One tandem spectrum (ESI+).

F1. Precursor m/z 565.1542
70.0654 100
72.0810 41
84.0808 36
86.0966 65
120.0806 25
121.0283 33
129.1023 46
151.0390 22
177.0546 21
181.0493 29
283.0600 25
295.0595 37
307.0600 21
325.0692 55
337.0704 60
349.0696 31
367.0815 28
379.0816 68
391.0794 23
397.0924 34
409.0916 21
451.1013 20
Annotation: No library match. Formula: undetermined. Small ions: 120.0806 C8H10N+, 86.0966 C5H12N+, 84.0808 C5H10N+, 72.0810 C4H10N+, 70.0654 C4H8N+. Retention time: 2.3 min.

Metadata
Species: Mus musculus
Mass spectrometer: Q Exactive
Preparation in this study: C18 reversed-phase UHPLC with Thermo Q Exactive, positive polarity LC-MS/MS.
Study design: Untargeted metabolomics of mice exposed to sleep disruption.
Strain: C57BL/6N
Method: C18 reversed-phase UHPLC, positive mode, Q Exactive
Treatment: sleep disruption (group not specified)
Data set: ONR MouseStudy
